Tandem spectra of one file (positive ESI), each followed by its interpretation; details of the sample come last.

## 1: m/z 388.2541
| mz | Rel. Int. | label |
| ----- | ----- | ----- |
| 87.0442 | 0.05 | C4H7O2+ |
| 89.0598 | 1.00 | C4H9O2+ |
| 133.0860 | 0.69 |  |
| 177.1122 | 0.17 | C8H17O4+ |
| 371.2278 | 0.23 | C16H35O9+ loss of NH3 |
Result: Likely Octaethylene glycol, OCCOCCOCCOCCOCCOCCOCCOCCO (C16H34O9, [M+NH4]+). Class: Organooxygen compounds. Retention 213 s.
Ranked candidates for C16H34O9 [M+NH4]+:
  0.90 Octaethylene glycol, OCCOCCOCCOCCOCCOCCOCCOCCO
  0.10 something else

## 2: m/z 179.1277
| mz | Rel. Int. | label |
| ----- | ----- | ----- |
| 89.0598 | 1.00 | C4H9O2+ loss of C4H10O2 |
| 117.0910 | 0.71 | C6H13O2+ loss of C2H6O2 |
| 119.0855 | 0.04 |  |
| 121.0648 | 0.07 |  |
| 133.0859 | 0.15 |  |
| 133.1010 | 0.05 |  |
| 137.0962 | 0.06 |  |
Result: Tentatively 2-[2-(2-Ethoxyethoxy)ethoxy]ethanol, CCOCCOCCOCCO or a related isomer (C8H18O4, [M+H]+). Retention 182 s.
Ranked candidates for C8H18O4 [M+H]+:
  0.28 2-[2-(2-Ethoxyethoxy)ethoxy]ethanol, CCOCCOCCOCCO
  0.72 something else

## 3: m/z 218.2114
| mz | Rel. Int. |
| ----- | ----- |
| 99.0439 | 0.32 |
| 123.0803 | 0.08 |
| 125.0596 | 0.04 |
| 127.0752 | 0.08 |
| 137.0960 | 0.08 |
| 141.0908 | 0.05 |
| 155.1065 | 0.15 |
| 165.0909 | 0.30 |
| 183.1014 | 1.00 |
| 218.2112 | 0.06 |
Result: Ion formula probably C12H28NO2+. This scan alone may not settle the call. Much of the strong signal is not assigned to this ion. Retention 185 s.

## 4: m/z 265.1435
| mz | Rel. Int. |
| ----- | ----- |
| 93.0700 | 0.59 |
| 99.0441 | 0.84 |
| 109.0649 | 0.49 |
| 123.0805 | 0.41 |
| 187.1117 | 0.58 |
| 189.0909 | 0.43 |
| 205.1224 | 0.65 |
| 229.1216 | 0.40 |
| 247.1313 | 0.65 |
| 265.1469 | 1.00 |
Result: Losses from the precursor: 2 H2O to 229.1216, C2H4O2 to 205.1224. Fragments with one fitting formula: 109.0649 C7H9O+, 99.0441 C5H7O2+, 93.0700 C7H9+. Retention 216 s.

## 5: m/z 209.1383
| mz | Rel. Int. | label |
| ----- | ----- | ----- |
| 89.0598 | 0.75 | C4H9O2+ |
| 99.0441 | 0.09 | C5H7O2+ |
| 103.0754 | 1.00 | C5H11O2+ |
| 107.0856 | 0.10 | C8H11+ |
| 109.0649 | 0.26 | C7H9O+ |
| 131.0855 | 0.09 |  |
| 133.0859 | 0.23 |  |
| 149.0963 | 0.22 |  |
| 151.0755 | 0.28 |  |
| 191.1047 | 0.10 |  |
Result: Tentatively COCCOCCOCCOCCO or a related isomer (C9H20O5, [M+H]+). Retention 161 s.
Ranked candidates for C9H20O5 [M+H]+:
  0.42 COCCOCCOCCOCCO
  0.58 something else

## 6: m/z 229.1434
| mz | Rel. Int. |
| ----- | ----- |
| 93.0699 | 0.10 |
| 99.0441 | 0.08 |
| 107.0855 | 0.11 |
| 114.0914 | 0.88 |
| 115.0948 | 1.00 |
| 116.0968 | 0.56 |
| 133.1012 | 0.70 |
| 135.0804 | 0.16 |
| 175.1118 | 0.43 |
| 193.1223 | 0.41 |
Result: Likely formula C12H20O4 ([M+H]+, ion C12H21O4+). Much of the strong signal is not assigned to this ion. Retention 161 s.

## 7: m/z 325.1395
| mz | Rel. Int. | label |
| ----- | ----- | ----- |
| 114.0915 | 1.00 | C6H12NO+ |
| 115.0949 | 0.42 |  |
| 124.0758 | 0.18 | C7H10NO+ |
| 262.1071 | 0.20 | C14H16NO4+ loss of CH5NO2 |
| 279.1327 | 0.24 |  |
| 289.1157 | 0.18 |  |
| 290.1054 | 0.18 |  |
| 307.1282 | 0.74 | C15H19N2O5+ loss of H2O |
| 308.1120 | 0.35 | C15H18NO6+ loss of NH3 |
| 325.1388 | 0.84 | C15H21N2O6+ precursor |
Result: Likely formula C15H20N2O6 ([M+H]+, ion C15H21N2O6+). Retention 167 s.

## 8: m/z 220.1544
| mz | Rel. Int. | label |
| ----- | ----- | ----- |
| 97.0648 | 0.07 | C6H9O+ |
| 98.0965 | 0.67 | C6H12N+ |
| 103.0390 | 0.07 | C4H7O3+ |
| 116.1070 | 1.00 | C6H14NO+ |
| 125.0597 | 0.34 | C7H9O2+ loss of C3H13NO2 |
| 139.0755 | 0.06 | C8H11O2+ loss of C2H11NO2 |
| 167.0704 | 0.30 |  |
| 185.0810 | 0.31 |  |
| 185.1169 | 0.07 | C10H17O3+ loss of H2O + NH3 |
| 220.1537 | 0.09 | C10H22NO4+ precursor |
Result: Likely formula C10H21NO4 ([M+H]+, ion C10H22NO4+). Retention 149 s.

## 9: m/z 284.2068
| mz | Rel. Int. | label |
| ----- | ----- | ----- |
| 89.0598 | 0.41 | C4H9O2+ |
| 103.0389 | 0.11 | C4H7O3+ |
| 107.0856 | 0.20 | C8H11+ |
| 109.0650 | 0.06 | C7H9O+ |
| 121.1013 | 0.09 |  |
| 133.0860 | 0.36 |  |
| 149.0963 | 0.23 | C10H13O+ |
| 167.1068 | 1.00 | C10H15O2+ |
| 185.1173 | 0.23 | C10H17O3+ loss of C2H13NO3 |
| 239.1492 | 0.61 | C10H23O6+ loss of C2H7N |
Result: Likely formula C12H26O6 ([M+NH4]+, ion C12H30NO6+). Retention 148 s.

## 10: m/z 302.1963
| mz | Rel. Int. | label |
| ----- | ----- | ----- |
| 99.0441 | 0.24 | C5H7O2+ |
| 125.0598 | 0.33 | C7H9O2+ |
| 203.1068 | 0.16 | C13H15O2+ loss of C2H13NO3 |
| 221.1174 | 0.19 | C13H17O3+ loss of C2H11NO2 |
| 231.1380 | 0.31 | C15H19O2+ loss of H9NO3 |
| 249.1123 | 0.46 |  |
| 249.1487 | 0.36 | C15H21O3+ loss of 2 H2O + NH3 |
| 267.1229 | 1.00 |  |
| 267.1584 | 0.19 | C15H23O4+ loss of H2O + NH3 |
| 285.1334 | 0.33 |  |
Result: Likely formula C15H24O5 ([M+NH4]+, ion C15H28NO5+). Retention 239 s.

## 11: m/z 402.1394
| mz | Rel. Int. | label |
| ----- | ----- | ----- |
| 114.0914 | 0.62 |  |
| 130.1591 | 1.00 |  |
| 303.0862 | 0.14 | C16H15O6+ loss of CH9NO4 |
| 321.0972 | 0.21 | C16H17O7+ loss of CH7NO3 |
| 339.1078 | 0.14 | C16H19O8+ loss of CH5NO2 |
| 349.0917 | 0.22 | C17H17O8+ loss of 2 H2O + NH3 |
| 349.1286 | 0.15 |  |
| 367.1029 | 0.29 | C17H19O9+ loss of H2O + NH3 |
| 367.1398 | 0.14 |  |
| 385.1119 | 0.14 | C17H21O10+ loss of NH3 |
Result: Ion formula C17H24NO10+; adduct and structure open. Retention 159 s.

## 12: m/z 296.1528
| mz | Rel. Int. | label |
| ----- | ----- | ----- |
| 81.0701 | 0.05 | C6H9+ |
| 105.0700 | 0.23 | C8H9+ |
| 119.0856 | 0.05 | C9H11+ |
| 121.1013 | 0.36 |  |
| 161.1326 | 1.00 | C12H17+ |
| 179.1432 | 0.12 |  |
| 197.1537 | 0.15 | C12H21O2+ loss of H5NO3S |
| 279.1251 | 0.08 |  |
Result: Ion formula probably C12H26NO5S+. Retention 221 s.

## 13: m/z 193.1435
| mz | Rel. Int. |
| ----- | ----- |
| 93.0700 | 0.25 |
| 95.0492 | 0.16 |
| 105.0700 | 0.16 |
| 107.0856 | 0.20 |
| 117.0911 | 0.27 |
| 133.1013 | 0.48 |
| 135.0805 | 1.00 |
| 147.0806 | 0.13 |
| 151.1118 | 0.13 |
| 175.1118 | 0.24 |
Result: Likely formula C9H20O4 ([M+H]+, ion C9H21O4+). Much of the strong signal is not assigned to this ion. Retention 221 s.

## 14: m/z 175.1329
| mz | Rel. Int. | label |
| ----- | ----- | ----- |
| 97.0649 | 0.36 | C6H9O+ loss of C3H10O2 |
| 101.0598 | 1.00 | C5H9O2+ loss of C4H10O |
| 105.0699 | 0.12 | C8H9+ loss of CH10O3 |
| 115.0755 | 0.32 | C6H11O2+ loss of C3H8O |
| 117.0911 | 0.24 | C6H13O2+ loss of C3H6O |
| 119.0857 | 0.14 |  |
| 119.1261 | 0.14 |  |
| 133.1012 | 0.25 |  |
| 147.0806 | 0.19 |  |
| 157.1013 | 0.15 |  |
Result: Likely formula C9H18O3 ([M+H]+, ion C9H19O3+). Retention 209 s.

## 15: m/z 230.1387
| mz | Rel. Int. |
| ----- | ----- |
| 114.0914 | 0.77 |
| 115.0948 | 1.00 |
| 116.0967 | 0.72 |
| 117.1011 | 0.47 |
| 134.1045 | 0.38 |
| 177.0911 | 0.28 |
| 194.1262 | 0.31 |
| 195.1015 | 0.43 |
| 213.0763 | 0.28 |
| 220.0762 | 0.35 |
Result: Ion formula probably C11H20NO4+. Retention 165 s.

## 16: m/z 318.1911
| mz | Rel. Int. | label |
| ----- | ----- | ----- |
| 95.0492 | 0.37 | C6H7O+ |
| 99.0442 | 0.38 | C5H7O2+ |
| 130.1592 | 0.85 |  |
| 219.1022 | 0.37 | C13H15O3+ loss of C2H13NO3 |
| 237.1124 | 0.45 | C13H17O4+ loss of C2H11NO2 |
| 247.0963 | 0.36 |  |
| 247.1331 | 0.40 | C15H19O3+ loss of H9NO3 |
| 265.1074 | 0.90 |  |
| 265.1433 | 0.49 | C15H21O4+ loss of 2 H2O + NH3 |
| 283.1177 | 1.00 |  |
Result: Ion formula probably C15H28NO6+. Retention 172 s.

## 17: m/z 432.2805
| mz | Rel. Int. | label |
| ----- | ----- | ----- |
| 87.0442 | 0.06 | C4H7O2+ |
| 89.0598 | 1.00 | C4H9O2+ |
| 133.0860 | 0.70 |  |
| 177.1122 | 0.17 | C8H17O4+ |
| 415.2540 | 0.17 | C18H39O10+ loss of NH3 |
Result: Likely Nonaethylene glycol, OCCOCCOCCOCCOCCOCCOCCOCCOCCO (C18H38O10, [M+NH4]+). Class: Organooxygen compounds. Retention 225 s.
Ranked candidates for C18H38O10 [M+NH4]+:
  0.88 Nonaethylene glycol, OCCOCCOCCOCCOCCOCCOCCOCCOCCO
  0.12 something else

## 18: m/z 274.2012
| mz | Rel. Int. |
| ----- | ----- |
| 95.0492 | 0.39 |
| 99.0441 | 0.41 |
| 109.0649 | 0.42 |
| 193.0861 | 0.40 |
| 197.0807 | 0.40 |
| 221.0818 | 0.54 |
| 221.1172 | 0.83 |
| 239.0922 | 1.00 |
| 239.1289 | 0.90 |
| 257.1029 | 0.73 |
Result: Ion formula C14H28NO4+; adduct and structure open. Much of the strong signal is not assigned to this ion. Retention 203 s.

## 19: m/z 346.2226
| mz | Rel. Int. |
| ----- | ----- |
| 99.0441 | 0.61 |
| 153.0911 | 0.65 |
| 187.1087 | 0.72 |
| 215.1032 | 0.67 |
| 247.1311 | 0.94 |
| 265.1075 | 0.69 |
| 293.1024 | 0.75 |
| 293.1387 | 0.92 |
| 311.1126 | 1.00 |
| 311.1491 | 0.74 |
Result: Ion formula probably C17H32NO6+. Retention 209 s.

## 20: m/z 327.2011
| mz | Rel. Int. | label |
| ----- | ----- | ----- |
| 89.0598 | 1.00 | C4H9O2+ |
| 95.0492 | 0.07 | C6H7O+ |
| 98.9842 | 0.13 |  |
| 99.0442 | 0.07 | C5H7O2+ |
| 109.0648 | 0.09 | C7H9O+ |
| 133.0860 | 0.54 |  |
| 161.0963 | 0.07 | C11H13O+ |
| 177.1124 | 0.11 | C8H17O4+ |
| 309.1429 | 0.08 |  |
| 310.1270 | 0.14 |  |
Result: Tentatively heptaethylene glycol, OCCOCCOCCOCCOCCOCCOCCO or a related isomer (C14H30O8, [M+H]+). Retention 197 s.
Ranked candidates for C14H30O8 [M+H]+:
  0.13 heptaethylene glycol, OCCOCCOCCOCCOCCOCCOCCO
  0.87 something else

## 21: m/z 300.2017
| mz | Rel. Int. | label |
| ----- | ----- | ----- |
| 89.0598 | 1.00 | C4H9O2+ |
| 114.0913 | 0.10 |  |
| 133.0860 | 0.64 |  |
| 177.1125 | 0.16 |  |
| 247.0964 | 0.11 |  |
| 247.1332 | 0.11 |  |
| 265.1076 | 0.18 |  |
| 265.1436 | 0.11 |  |
| 283.1227 | 0.11 |  |
| 283.1758 | 0.51 | C12H27O7+ loss of NH3 |
Result: Likely Hexaethylene glycol, OCCOCCOCCOCCOCCOCCO (C12H26O7, [M+NH4]+). Class: Organooxygen compounds. Retention 183 s.
Ranked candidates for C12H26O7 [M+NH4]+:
  0.89 Hexaethylene glycol, OCCOCCOCCOCCOCCOCCO
  0.11 something else

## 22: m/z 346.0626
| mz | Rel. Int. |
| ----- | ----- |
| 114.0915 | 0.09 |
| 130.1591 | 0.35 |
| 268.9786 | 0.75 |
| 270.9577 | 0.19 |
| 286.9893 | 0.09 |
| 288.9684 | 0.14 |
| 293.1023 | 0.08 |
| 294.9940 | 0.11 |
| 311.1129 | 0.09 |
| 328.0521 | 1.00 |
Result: Reads as metal adduct ion. Retention 166 s.

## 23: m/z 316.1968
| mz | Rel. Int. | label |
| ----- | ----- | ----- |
| 87.0442 | 1.00 | C4H7O2+ |
| 114.0914 | 0.22 |  |
| 130.1591 | 0.09 |  |
| 131.0704 | 0.07 | C6H11O3+ |
| 175.0967 | 0.24 |  |
| 263.1498 | 0.04 | C12H23O6+ loss of 2 H2O + NH3 |
Result: Ion formula probably C12H30NO8+. Retention 157 s.

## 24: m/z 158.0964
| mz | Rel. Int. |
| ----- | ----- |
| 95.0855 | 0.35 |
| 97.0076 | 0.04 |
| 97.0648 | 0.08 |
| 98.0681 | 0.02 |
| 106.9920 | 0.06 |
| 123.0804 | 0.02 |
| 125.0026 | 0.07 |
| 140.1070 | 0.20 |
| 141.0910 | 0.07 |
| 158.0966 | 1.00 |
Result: Ion formula probably C11H12N+. The call may need more than this one scan. Retention 176 s.

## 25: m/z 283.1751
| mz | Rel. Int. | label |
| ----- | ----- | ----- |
| 89.0598 | 1.00 | C4H9O2+ |
| 95.0491 | 0.08 | C6H7O+ |
| 99.0441 | 0.12 | C5H7O2+ |
| 109.0650 | 0.08 | C7H9O+ |
| 114.0915 | 0.15 |  |
| 115.0948 | 0.08 |  |
| 133.0860 | 0.45 |  |
| 237.1255 | 0.07 |  |
| 247.1315 | 0.08 |  |
| 265.1175 | 0.11 |  |
Result: Tentatively Hexaethylene glycol, OCCOCCOCCOCCOCCOCCO or a related isomer (C12H26O7, [M+H]+). Retention 160 s.
Ranked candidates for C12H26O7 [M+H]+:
  0.17 Hexaethylene glycol, OCCOCCOCCOCCOCCOCCO
  0.83 something else

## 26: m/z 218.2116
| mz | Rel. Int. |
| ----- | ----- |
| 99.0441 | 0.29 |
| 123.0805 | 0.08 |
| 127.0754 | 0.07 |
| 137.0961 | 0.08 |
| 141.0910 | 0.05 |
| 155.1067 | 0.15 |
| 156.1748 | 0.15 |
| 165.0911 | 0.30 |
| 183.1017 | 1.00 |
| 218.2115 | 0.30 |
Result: Ion formula probably C12H28NO2+. This scan alone may not settle the call. Much of the strong signal is not assigned to this ion. Retention 218 s.

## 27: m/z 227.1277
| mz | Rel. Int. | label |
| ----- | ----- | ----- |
| 99.0441 | 0.74 | C5H7O2+ |
| 100.1121 | 1.00 |  |
| 107.0855 | 0.44 | C8H11+ |
| 109.0648 | 0.90 | C7H9O+ |
| 114.0914 | 0.52 |  |
| 149.0962 | 0.96 | C10H13O+ loss of C2H6O3 |
| 151.0755 | 0.74 | C9H11O2+ loss of C3H8O2 |
| 167.1067 | 0.49 | C10H15O2+ loss of C2H4O2 |
| 191.1067 | 0.55 | C12H15O2+ loss of 2 H2O |
| 209.1166 | 0.60 | C12H17O3+ loss of H2O |
Result: Ion formula C12H19O4+; adduct and structure open. Retention 186 s.

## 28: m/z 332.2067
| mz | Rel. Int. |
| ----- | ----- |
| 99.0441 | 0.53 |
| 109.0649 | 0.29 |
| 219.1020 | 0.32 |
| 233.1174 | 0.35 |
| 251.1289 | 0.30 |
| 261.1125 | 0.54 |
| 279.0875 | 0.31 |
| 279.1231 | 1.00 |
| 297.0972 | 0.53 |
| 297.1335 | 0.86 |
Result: Probably not a sample metabolite as such: calcium adduct ion, CaC11H33N4O3Na+. Retention 189 s.

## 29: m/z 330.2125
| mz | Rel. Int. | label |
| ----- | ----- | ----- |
| 87.0441 | 1.00 | C4H7O2+ |
| 89.0598 | 0.07 | C4H9O2+ |
| 101.0598 | 0.04 | C5H9O2+ |
| 130.1591 | 0.47 |  |
| 131.0703 | 0.07 | C6H11O3+ |
| 175.0966 | 0.25 | C8H15O4+ |
| 263.1495 | 0.05 | C12H23O6+ loss of CH9NO2 |
| 277.1071 | 0.05 |  |
| 295.1179 | 0.07 |  |
Result: Ion formula probably C13H32NO8+. This scan alone may not settle the call. Retention 191 s.

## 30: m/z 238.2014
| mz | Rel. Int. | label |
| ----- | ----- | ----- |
| 97.0649 | 0.30 | C6H9O+ |
| 99.0442 | 0.49 | C5H7O2+ |
| 100.0473 | 0.21 |  |
| 115.0755 | 1.00 | C6H11O2+ |
| 117.0911 | 0.85 | C6H13O2+ |
| 182.0848 | 0.29 |  |
| 193.1435 | 0.76 | C9H21O4+ loss of C2H7N |
| 203.0732 | 0.21 |  |
| 220.0960 | 0.23 |  |
| 221.0837 | 0.26 |  |
Result: Likely formula C11H24O4 ([M+NH4]+, ion C11H28NO4+). This scan alone may not settle the call. Retention 219 s.

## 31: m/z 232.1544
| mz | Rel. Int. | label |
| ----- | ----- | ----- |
| 95.0492 | 0.22 | C6H7O+ |
| 99.0441 | 0.55 | C5H7O2+ |
| 109.0649 | 0.32 | C7H9O+ |
| 137.0598 | 0.45 | C8H9O2+ loss of C3H13NO2 |
| 151.0755 | 0.45 | C9H11O2+ loss of C2H11NO2 |
| 169.0861 | 0.21 | C9H13O3+ loss of C2H9NO |
| 179.0704 | 0.70 |  |
| 197.0809 | 1.00 |  |
| 214.1801 | 0.26 |  |
| 215.0917 | 0.42 |  |
Result: Likely formula C11H18O4 ([M+NH4]+, ion C11H22NO4+). Retention 146 s.

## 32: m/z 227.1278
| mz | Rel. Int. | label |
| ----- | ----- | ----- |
| 96.0808 | 0.59 |  |
| 99.0441 | 0.84 | C5H7O2+ |
| 100.1121 | 0.87 |  |
| 109.0649 | 0.54 | C7H9O+ |
| 114.0914 | 1.00 |  |
| 149.0962 | 0.95 | C10H13O+ loss of C2H6O3 |
| 191.1065 | 0.58 | C12H15O2+ loss of 2 H2O |
| 209.1161 | 0.49 |  |
| 209.1649 | 0.94 |  |
| 227.1250 | 0.50 |  |
Result: Likely formula C12H18O4 ([M+H]+, ion C12H19O4+). Retention 149 s.

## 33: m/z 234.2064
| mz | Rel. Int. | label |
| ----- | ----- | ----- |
| 95.0492 | 0.18 | C6H7O+ |
| 98.0964 | 0.20 | C6H12N+ |
| 116.1070 | 0.08 | C6H14NO+ |
| 141.0546 | 0.10 |  |
| 153.0911 | 0.19 |  |
| 156.1384 | 0.35 | C9H18NO+ loss of C3H10O2 |
| 174.1489 | 1.00 | C9H20NO2+ loss of C3H8O |
| 181.0860 | 0.13 |  |
| 199.0965 | 0.31 |  |
| 234.2064 | 0.91 | C12H28NO3+ precursor |
Result: Likely formula C12H27NO3 ([M+H]+, ion C12H28NO3+). Retention 150 s.

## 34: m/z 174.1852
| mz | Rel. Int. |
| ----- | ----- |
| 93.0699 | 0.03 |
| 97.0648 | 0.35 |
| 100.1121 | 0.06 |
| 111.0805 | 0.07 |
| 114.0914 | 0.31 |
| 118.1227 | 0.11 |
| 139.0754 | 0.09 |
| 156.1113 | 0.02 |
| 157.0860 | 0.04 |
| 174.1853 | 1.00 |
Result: Ion formula C10H24NO+; adduct and structure open. Retention 163 s.

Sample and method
Source given for the study: environmental samples
Acquired on: Q Exactive
Study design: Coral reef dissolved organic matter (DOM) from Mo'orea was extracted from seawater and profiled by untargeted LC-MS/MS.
Material: seawater DOM (PPL extract)
Method: Q Exactive LC-MS/MS, PPL extract
Setting: coral reef, Mo'orea
Study: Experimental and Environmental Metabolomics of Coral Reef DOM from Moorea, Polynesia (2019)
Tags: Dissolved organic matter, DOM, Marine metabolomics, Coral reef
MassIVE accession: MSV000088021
